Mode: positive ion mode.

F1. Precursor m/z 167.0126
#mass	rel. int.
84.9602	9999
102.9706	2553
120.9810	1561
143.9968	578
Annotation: Reads as inorganic or metal-containing ion. Confidence 0.80. RT 523 s.

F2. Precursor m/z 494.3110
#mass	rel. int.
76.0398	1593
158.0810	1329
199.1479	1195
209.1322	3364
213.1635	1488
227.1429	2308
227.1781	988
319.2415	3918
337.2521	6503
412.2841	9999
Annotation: Likely formula C27H43NO7 ([M+H]+, ion C27H44NO7+). Confidence 0.88. RT 528 s.
Structure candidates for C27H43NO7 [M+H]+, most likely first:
  CC(CCC(=O)NCC(=O)O)C1CCC2C3C(O)CC4CC(OC=O)CCC4(C)C3CC(O)C12C (in silico) 7%
  CC(CCC(=O)NCC(=O)O)C1CCC2C3C(OC=O)CC4CC(O)CCC4(C)C3CC(O)C12C (in silico) 3%
  not listed 90%
Fragment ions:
  76.0398 = C2H6NO2+
  158.0810 = C7H12NO3+
  199.1479 = C15H19+
  209.1322 = C16H17+
  213.1635 = C16H21+
  227.1429 = C16H19O+
  319.2415 = C24H31+
  337.2521 = C24H33O+
  412.2841 = C26H38NO3+ (loss of CH6O4)

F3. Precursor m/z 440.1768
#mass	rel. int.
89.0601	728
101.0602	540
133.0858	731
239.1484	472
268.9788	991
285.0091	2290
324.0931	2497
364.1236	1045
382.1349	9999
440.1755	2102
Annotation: Fragments with one fitting formula: 133.0858 C6H13O3+, 101.0602 C5H9O2+, 89.0601 C4H9O2+. RT 531 s.

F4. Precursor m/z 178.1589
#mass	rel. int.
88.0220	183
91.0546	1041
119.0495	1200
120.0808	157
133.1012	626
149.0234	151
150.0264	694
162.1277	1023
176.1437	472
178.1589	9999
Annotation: Composition C12H20N+; not identified further. A better scan would help confirm this. Confidence 0.96. RT 539 s.
Fragment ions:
  91.0546 = C7H7+ (loss of C5H13N)
  120.0808 = C8H10N+ (loss of C4H10)
  133.1012 = C10H13+ (loss of C2H7N)
  162.1277 = C11H16N+ (loss of CH4)
  178.1589 = precursor

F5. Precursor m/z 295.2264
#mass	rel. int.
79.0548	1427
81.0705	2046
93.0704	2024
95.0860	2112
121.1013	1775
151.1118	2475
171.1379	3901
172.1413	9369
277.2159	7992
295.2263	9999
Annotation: Composition C18H31O3+; not identified further. Confidence 1.00. RT 541 s.
Fragment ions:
  79.0548 = C6H7+
  81.0705 = C6H9+
  93.0704 = C7H9+
  95.0860 = C7H11+
  121.1013 = C9H13+
  151.1118 = C10H15O+
  171.1379 = C10H19O2+
  277.2159 = C18H29O2+ (loss of H2O)
  295.2263 = precursor

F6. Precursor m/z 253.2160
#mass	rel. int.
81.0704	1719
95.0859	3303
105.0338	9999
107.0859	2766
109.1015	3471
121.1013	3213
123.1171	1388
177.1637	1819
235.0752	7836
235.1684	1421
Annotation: Composition C16H29O2+; not identified further. Confidence 0.98. RT 541 s.
Fragment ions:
  81.0704 = C6H9+
  95.0859 = C7H11+
  107.0859 = C8H11+
  109.1015 = C8H13+
  121.1013 = C9H13+
  123.1171 = C9H15+
  177.1637 = C13H21+ (loss of C3H8O2)

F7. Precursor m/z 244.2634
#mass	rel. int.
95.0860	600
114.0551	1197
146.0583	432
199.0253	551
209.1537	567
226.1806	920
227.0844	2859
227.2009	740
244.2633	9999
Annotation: Unassigned. RT 549 s.

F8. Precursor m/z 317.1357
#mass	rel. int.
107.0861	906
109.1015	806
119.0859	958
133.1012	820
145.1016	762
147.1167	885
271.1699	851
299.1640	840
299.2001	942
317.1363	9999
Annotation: Likely formula C16H22O5 ([M+Na]+, ion C16H22NaO5+). Confidence 0.89. RT 552 s.
Fragment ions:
  107.0861 = C8H11+
  109.1015 = C8H13+
  119.0859 = C9H11+
  133.1012 = C10H13+
  145.1016 = C11H13+
  147.1167 = C11H15+
  317.1363 = precursor

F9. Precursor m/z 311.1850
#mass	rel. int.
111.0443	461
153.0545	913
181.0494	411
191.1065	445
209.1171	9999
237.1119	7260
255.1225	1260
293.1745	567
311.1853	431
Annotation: Best ion formula, uncertain: C17H27O5+. Confidence 0.83. RT 552 s.
Fragment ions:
  111.0443 = C6H7O2+
  153.0545 = C8H9O3+
  181.0494 = C9H9O4+
  191.1065 = C12H15O2+
  209.1171 = C12H17O3+
  237.1119 = C13H17O4+ (loss of C4H10O)
  255.1225 = C13H19O5+ (loss of C4H8)
  293.1745 = C17H25O4+ (loss of H2O)
  311.1853 = precursor

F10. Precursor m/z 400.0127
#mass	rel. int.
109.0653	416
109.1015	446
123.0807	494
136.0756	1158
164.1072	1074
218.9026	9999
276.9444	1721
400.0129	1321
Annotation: Fragments with one fitting formula: 164.1072 C10H14NO+, 136.0756 C8H10NO+. Candidate ion formulas, none certain: C12H16Cl2N3O6S+ (74% of fragment height). RT 552 s.

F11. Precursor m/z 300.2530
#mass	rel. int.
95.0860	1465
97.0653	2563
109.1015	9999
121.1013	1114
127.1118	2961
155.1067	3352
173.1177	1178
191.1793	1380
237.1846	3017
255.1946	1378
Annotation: Likely formula C17H30O3 ([M+NH4]+, ion C17H34NO3+). Confidence 0.81. RT 553 s.
Fragment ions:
  95.0860 = C7H11+
  97.0653 = C6H9O+
  109.1015 = C8H13+
  121.1013 = C9H13+
  127.1118 = C8H15O+
  155.1067 = C9H15O2+
  173.1177 = C9H17O3+
  191.1793 = C14H23+
  237.1846 = C15H25O2+ (loss of C2H9NO)

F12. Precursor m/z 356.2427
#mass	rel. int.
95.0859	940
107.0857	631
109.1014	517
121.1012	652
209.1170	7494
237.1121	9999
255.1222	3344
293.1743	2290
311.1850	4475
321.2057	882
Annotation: Likely formula C19H30O5 ([M+NH4]+, ion C19H34NO5+). Confidence 0.84. RT 554 s.
Fragment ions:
  95.0859 = C7H11+
  107.0857 = C8H11+
  109.1014 = C8H13+
  121.1012 = C9H13+
  209.1170 = C12H17O3+
  255.1222 = C13H19O5+
  293.1743 = C17H25O4+ (loss of C2H9NO)
  311.1850 = C17H27O5+ (loss of C2H7N)
  321.2057 = C19H29O4+ (loss of H2O + NH3)

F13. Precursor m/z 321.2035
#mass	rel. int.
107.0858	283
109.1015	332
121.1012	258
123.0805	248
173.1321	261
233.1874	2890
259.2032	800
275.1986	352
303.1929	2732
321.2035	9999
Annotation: Best ion formula, uncertain: C17H30NaO4+. Confidence 0.57. RT 556 s.
Fragment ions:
  107.0858 = C8H11+
  109.1015 = C8H13+
  121.1012 = C9H13+
  123.0805 = C8H11O+
  173.1321 = C13H17+
  233.1874 = C14H26NaO+ (loss of C3H4O3)
  259.2032 = C16H28NaO+ (loss of CH2O3)
  275.1986 = C16H28NaO2+ (loss of CH2O2)
  303.1929 = C17H28NaO3+ (loss of H2O)
  321.2035 = precursor

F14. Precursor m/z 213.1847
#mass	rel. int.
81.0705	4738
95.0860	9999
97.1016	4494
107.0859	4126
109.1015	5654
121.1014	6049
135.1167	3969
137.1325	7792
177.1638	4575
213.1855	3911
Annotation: Likely formula C13H24O2 ([M+H]+, ion C13H25O2+). Confidence 0.89. RT 557 s.
Fragment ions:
  81.0705 = C6H9+
  95.0860 = C7H11+
  97.1016 = C7H13+
  107.0859 = C8H11+
  109.1015 = C8H13+
  135.1167 = C10H15+ (loss of C3H10O2)
  137.1325 = C10H17+ (loss of C3H8O2)
  177.1638 = C13H21+ (loss of 2 H2O)
  213.1855 = precursor

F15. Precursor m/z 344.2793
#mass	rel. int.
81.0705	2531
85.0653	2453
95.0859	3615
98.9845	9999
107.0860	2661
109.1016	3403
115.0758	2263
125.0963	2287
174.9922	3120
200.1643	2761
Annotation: Composition C19H38NO4+; not identified further. Confidence 0.97. RT 558 s.
Fragment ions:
  81.0705 = C6H9+
  85.0653 = C5H9O+
  95.0859 = C7H11+
  107.0860 = C8H11+
  109.1016 = C8H13+
  115.0758 = C6H11O2+
  125.0963 = C8H13O+
  200.1643 = C11H22NO2+

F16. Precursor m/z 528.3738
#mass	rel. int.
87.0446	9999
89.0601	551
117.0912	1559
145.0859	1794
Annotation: Likely formula C25H50O10 ([M+NH4]+, ion C25H54NO10+). Confidence 0.84. RT 558 s.
Fragment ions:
  87.0446 = C4H7O2+
  89.0601 = C4H9O2+
  117.0912 = C6H13O2+
  145.0859 = C7H13O3+

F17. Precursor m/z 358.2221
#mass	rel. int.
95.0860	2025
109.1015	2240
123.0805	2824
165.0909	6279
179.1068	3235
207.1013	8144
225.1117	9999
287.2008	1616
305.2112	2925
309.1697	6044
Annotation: Likely formula C18H28O6 ([M+NH4]+, ion C18H32NO6+). Confidence 0.82. RT 559 s.
Fragment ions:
  95.0860 = C7H11+
  109.1015 = C8H13+
  123.0805 = C8H11O+
  165.0909 = C10H13O2+
  179.1068 = C11H15O2+
  225.1117 = C12H17O4+
  309.1697 = C17H25O5+ (loss of CH7NO)

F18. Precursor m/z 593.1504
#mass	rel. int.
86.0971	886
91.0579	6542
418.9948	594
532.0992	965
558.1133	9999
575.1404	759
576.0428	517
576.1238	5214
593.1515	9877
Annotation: Precursor loses H2O + NH3 to 558.1133. Candidate ion formulas, none certain: C31H30ClN2O6S+ (74% of fragment height). RT 559 s.

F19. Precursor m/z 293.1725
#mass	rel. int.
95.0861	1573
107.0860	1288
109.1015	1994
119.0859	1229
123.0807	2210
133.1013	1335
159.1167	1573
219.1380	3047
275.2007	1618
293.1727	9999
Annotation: Likely formula C15H26O4 ([M+Na]+, ion C15H26NaO4+). Confidence 0.76. RT 560 s.
Fragment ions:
  95.0861 = C7H11+
  107.0860 = C8H11+
  109.1015 = C8H13+
  119.0859 = C9H11+
  123.0807 = C8H11O+
  133.1013 = C10H13+
  159.1167 = C12H15+
  219.1380 = C14H19O2+ (loss of CH7NaO2)
  293.1727 = precursor

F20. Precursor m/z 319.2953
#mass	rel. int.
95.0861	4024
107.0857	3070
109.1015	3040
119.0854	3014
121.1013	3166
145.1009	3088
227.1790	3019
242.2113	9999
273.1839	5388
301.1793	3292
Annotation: Fragments with one fitting formula: 119.0854 C9H11+, 109.1015 C8H13+, 107.0857 C8H11+, 95.0861 C7H11+. RT 564 s.

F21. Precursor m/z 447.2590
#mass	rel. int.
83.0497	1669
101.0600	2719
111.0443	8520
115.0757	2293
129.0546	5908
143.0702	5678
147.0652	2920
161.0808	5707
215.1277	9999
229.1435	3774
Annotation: Likely formula C22H38O9 ([M+H]+, ion C22H39O9+). Confidence 0.74. RT 570 s.
Fragment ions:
  83.0497 = C5H7O+
  101.0600 = C5H9O2+
  111.0443 = C6H7O2+
  115.0757 = C6H11O2+
  129.0546 = C6H9O3+
  143.0702 = C7H11O3+
  147.0652 = C6H11O4+
  161.0808 = C7H13O4+
  215.1277 = C11H19O4+
  229.1435 = C12H21O4+

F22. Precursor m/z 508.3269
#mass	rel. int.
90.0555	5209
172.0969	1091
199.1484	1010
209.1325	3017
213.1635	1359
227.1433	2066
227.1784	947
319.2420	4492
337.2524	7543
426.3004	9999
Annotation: Likely formula C28H45NO7 ([M+H]+, ion C28H46NO7+). Confidence 0.82. RT 571 s.
Fragment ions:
  90.0555 = C3H8NO2+
  172.0969 = C8H14NO3+
  199.1484 = C15H19+
  209.1325 = C16H17+
  213.1635 = C16H21+
  227.1433 = C16H19O+
  426.3004 = C27H40NO3+ (loss of CH6O4)

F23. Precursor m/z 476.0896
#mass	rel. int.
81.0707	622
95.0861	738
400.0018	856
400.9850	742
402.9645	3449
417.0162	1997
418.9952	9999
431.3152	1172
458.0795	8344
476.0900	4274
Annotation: Precursor loses H2O to 458.0795, C3H9N to 417.0162. Fragments with one fitting formula: 95.0861 C7H11+. RT 572 s.

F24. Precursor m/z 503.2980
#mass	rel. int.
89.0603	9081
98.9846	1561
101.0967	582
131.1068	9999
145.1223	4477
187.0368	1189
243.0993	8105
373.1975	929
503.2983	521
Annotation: Likely formula C22H47O10P ([M+H]+, ion C22H48O10P+). Confidence 0.89. RT 572 s.
Structure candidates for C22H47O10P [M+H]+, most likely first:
  CCCCOCCOCCOP(=O)(OCCOCCOCCC)OCCOCCOCCC (in silico) 22%
  not listed 78%
Fragment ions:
  89.0603 = C4H9O2+
  98.9846 = H4O4P+
  101.0967 = C6H13O+
  131.1068 = C7H15O2+
  145.1223 = C8H17O2+
  187.0368 = C4H12O6P+
  243.0993 = C8H20O6P+
  503.2983 = precursor

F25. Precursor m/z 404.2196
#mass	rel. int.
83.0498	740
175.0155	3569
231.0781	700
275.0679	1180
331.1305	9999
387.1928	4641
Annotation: Reads as metal adduct ion. Confidence 0.57. RT 573 s.

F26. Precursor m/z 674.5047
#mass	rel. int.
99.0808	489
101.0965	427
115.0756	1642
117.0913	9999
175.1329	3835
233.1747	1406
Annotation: Likely PPG (11), CC(O)COC(C)COC(C)COC(C)COC(C)COC(C)COC(C)COC(C)COC(C)COC(C)COC(C)CO (C33H68O12, [M+NH4]+). Confidence 0.71. RT 574 s.
Structure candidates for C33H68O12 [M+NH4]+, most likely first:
  PPG (11), CC(O)COC(C)COC(C)COC(C)COC(C)COC(C)COC(C)COC(C)COC(C)COC(C)COC(C)CO 71%
  not listed 29%
Fragment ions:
  99.0808 = C6H11O+
  101.0965 = C6H13O+
  115.0756 = C6H11O2+
  117.0913 = C6H13O2+
  175.1329 = C9H19O3+
  233.1747 = C12H25O4+

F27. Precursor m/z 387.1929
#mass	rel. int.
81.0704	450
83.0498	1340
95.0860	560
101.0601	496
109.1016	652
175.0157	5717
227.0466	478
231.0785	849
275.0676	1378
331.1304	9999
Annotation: Best ion formula, uncertain: C21H27N2O5+. RT 574 s.

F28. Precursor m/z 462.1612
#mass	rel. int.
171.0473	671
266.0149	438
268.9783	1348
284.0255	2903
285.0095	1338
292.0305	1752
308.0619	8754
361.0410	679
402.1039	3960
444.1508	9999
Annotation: Precursor loses H2O to 444.1508. Candidate ion formulas, none certain: C19H28NO12+ (82% of fragment height). Assuming C19H28NO12+: main product ions: 444.1508 C19H26NO11+, 402.1039 C16H20NO11+, 361.0410 C13H13O12+, 308.0619 C10H14NO10+, 292.0305 C9H10NO10+, 285.0095 C7H9O12+, 284.0255 C7H10NO11+, 268.9783 C6H5O12+, 266.0149 C7H8NO10+. RT 576 s.

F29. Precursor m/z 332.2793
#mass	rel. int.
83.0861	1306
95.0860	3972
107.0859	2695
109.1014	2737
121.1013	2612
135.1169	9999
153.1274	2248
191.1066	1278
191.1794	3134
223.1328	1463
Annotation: Likely formula C18H34O4 ([M+NH4]+, ion C18H38NO4+). Confidence 0.88. RT 577 s.
Structure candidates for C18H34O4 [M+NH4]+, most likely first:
  CC(C)CC(C)(C#CC(C)(CC(C)C)OCCO)OCCO 29%
  not listed 71%
Fragment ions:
  83.0861 = C6H11+
  95.0860 = C7H11+
  107.0859 = C8H11+
  109.1014 = C8H13+
  121.1013 = C9H13+
  135.1169 = C10H15+
  153.1274 = C10H17O+

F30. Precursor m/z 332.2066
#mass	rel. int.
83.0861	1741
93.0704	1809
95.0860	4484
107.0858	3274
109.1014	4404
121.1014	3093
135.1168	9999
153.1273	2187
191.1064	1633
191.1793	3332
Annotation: Best ion formula, uncertain: C16H30NO6+. Confidence 0.60. RT 577 s.
Fragment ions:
  83.0861 = C6H11+
  93.0704 = C7H9+
  95.0860 = C7H11+
  107.0858 = C8H11+
  109.1014 = C8H13+
  121.1014 = C9H13+
  135.1168 = C10H15+
  153.1273 = C10H17O+
  191.1793 = C14H23+

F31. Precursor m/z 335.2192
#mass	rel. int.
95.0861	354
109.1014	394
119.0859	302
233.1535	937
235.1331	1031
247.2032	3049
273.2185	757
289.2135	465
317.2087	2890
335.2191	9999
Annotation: Likely formula C18H32O4 ([M+Na]+, ion C18H32NaO4+). Confidence 0.78. RT 578 s.
Fragment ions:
  95.0861 = C7H11+
  109.1014 = C8H13+
  119.0859 = C9H11+
  233.1535 = C15H21O2+
  247.2032 = C15H28NaO+ (loss of C3H4O3)
  273.2185 = C17H30NaO+ (loss of CH2O3)
  289.2135 = C17H30NaO2+ (loss of CH2O2)
  317.2087 = C18H30NaO3+ (loss of H2O)
  335.2191 = precursor

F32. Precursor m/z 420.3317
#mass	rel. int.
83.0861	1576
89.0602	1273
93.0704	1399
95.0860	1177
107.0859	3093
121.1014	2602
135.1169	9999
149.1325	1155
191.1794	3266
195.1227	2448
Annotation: Likely formula C22H42O6 ([M+NH4]+, ion C22H46NO6+). Confidence 0.89. RT 581 s.
Fragment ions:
  83.0861 = C6H11+
  93.0704 = C7H9+
  95.0860 = C7H11+
  107.0859 = C8H11+
  121.1014 = C9H13+
  135.1169 = C10H15+
  149.1325 = C11H17+
  191.1794 = C14H23+
  195.1227 = C8H19O5+

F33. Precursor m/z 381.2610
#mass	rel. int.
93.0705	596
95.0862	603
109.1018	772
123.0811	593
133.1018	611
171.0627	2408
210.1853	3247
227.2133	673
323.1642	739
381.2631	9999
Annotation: Likely formula C20H38O5 ([M+Na]+, ion C20H38NaO5+). This ion alone may not settle the call. Confidence 0.83. RT 583 s.
Fragment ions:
  93.0705 = C7H9+
  95.0862 = C7H11+
  109.1018 = C8H13+
  123.0811 = C8H11O+
  133.1018 = C10H13+
  171.0627 = C6H12NaO4+
  381.2631 = precursor

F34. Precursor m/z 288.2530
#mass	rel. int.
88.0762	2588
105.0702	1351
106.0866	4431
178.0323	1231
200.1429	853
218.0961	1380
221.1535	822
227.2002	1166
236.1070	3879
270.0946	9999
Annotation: Best ion formula, uncertain: C16H34NO3+. RT 583 s.

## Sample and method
Source given for the study: environmental samples
Mass spectrometer: Q Exactive
Preparation in this study: Seawater (400 mL) solid phase extraction on PPL cartridges, eluted with 100% methanol; reverse phase C18 LC-MS/MS on Q Exactive.
This injection: extract: solid phase extraction (PPL), methanol elution; material: seawater dissolved organic matter; method: C18 reverse phase, Q Exactive; depth (m): 10; setting: reef
Project: DOM samples from Aruba 2019
